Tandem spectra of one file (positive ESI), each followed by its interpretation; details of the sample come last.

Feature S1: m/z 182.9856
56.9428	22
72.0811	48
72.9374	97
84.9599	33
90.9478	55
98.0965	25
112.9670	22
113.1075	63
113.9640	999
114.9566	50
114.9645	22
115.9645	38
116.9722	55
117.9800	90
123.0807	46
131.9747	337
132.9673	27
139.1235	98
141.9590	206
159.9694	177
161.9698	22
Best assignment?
Likely inorganic or metal-containing ion. RT = 315 s

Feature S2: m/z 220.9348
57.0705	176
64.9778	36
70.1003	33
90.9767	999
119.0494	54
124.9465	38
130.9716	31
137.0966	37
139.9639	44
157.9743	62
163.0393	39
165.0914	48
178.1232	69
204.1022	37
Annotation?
Likely inorganic or metal-containing ion. This scan alone may not settle the call. RT = 315 s

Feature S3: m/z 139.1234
56.9653	34
57.9353	13
70.0655	62 C4H8N+
72.0811	24 C4H10N+
72.9375	24
74.0968	195 C4H12N+
80.9481	15
81.0701	10 C6H9+
82.0655	10 C5H8N+
84.0808	10 C5H10N+
85.0286	12
95.0492	10
96.0808	23 C6H10N+
97.0762	51 C5H9N2+
98.0601	26
98.0965	120 C6H12N+
98.9615	21
98.9843	37
111.0921	49 C6H11N2+
111.9685	21
112.0397	11
112.0758	10
112.9669	11
113.9639	62
116.9721	124
117.9798	10
121.0398	23
122.0600	16
122.0969	11 C8H12N+
124.0998	12
124.1124	25
125.1077	15 C7H13N2+
126.0553	9
131.9747	16
135.9568	13
139.1234	999 precursor
What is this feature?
Ion formula probably C8H15N2+. This spectrum alone may not be enough to confirm it. RT = 316 s

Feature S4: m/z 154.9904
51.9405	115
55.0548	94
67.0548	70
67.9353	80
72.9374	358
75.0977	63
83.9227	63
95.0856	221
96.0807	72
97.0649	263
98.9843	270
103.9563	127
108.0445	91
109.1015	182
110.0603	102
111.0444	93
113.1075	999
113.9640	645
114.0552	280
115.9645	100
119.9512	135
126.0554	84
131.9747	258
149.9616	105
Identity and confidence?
Likely inorganic or metal-containing ion. This scan alone may not settle the call. RT = 317 s

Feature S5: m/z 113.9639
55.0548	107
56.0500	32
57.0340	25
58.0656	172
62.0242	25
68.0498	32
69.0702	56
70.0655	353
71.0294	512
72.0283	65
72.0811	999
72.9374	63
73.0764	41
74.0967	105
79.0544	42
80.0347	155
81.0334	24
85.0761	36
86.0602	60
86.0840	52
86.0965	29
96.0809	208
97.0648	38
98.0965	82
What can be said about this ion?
No annotation. RT = 319 s

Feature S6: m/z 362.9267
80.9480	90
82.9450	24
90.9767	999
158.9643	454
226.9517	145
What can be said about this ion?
Reads as salt cluster ion (C5H5O10Na6+). RT = 321 s

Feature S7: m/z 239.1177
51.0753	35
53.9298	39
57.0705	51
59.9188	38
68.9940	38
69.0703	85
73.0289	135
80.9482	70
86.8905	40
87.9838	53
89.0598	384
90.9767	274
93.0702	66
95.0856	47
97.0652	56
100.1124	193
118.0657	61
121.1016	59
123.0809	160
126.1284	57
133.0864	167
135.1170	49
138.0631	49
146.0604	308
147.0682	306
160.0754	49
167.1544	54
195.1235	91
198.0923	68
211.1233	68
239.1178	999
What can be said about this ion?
Ion formula probably C15H15N2O+. This spectrum alone may not be enough to confirm it. RT = 325 s

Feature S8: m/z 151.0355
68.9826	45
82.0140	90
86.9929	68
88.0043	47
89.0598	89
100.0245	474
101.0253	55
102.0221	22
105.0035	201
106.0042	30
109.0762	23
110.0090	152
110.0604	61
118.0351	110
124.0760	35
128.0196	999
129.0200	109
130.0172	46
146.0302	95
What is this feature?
Reads as magnesium adduct ion (MgC5H7N2O2+). RT = 326 s

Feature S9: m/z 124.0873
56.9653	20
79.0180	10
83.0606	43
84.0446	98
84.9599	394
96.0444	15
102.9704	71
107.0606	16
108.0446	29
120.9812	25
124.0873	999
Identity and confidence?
Ion formula probably C6H10N3+. May be an in-source fragment. RT = 327 s

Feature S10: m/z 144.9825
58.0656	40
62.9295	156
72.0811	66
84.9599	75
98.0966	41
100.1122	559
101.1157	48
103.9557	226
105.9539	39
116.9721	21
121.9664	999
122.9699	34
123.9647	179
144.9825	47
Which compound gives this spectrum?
Likely inorganic or metal-containing ion. RT = 327 s

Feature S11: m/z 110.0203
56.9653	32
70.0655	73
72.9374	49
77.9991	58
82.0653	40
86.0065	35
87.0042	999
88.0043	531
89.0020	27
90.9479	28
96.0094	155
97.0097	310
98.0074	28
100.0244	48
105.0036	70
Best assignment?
Reads as magnesium adduct ion (MgC2H4N3O+). RT = 328 s

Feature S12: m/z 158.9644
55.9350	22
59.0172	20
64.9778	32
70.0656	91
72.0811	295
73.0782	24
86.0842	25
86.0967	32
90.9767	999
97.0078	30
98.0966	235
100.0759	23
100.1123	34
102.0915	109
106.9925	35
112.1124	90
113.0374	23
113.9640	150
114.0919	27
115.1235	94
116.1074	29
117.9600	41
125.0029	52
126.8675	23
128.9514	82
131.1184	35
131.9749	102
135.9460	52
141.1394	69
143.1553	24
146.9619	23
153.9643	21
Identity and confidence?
Unassigned. RT = 329 s

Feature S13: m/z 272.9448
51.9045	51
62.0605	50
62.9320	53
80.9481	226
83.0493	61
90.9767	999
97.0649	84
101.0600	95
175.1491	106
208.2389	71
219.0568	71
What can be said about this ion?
Likely inorganic or metal-containing ion. This scan alone may not settle the call. RT = 333 s

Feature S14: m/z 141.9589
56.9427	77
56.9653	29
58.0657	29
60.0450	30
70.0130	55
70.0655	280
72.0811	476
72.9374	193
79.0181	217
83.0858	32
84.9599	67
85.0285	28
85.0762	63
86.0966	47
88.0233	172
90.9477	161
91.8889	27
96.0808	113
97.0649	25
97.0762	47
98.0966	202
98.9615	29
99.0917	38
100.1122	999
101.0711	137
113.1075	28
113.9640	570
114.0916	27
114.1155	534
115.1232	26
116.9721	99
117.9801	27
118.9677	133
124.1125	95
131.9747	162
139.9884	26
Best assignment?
Losses from the precursor: CO to 113.9640. RT = 335 s

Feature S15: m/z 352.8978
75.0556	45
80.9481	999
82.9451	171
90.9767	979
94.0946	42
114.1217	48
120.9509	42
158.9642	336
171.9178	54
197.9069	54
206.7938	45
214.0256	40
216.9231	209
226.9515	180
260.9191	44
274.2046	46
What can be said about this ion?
Likely inorganic or metal-containing ion. RT = 335 s

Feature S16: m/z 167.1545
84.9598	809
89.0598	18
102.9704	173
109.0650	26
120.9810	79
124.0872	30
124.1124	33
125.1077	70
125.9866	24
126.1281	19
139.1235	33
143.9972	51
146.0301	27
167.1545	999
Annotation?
Ion formula probably C10H19N2+. This spectrum alone may not be enough to confirm it. RT = 336 s

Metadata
MS platform: Q Exactive
Sample metadata: run type: blank
Title: Mono-Colonized GF Reporter Mice
Keywords: Germ-free, Mouse
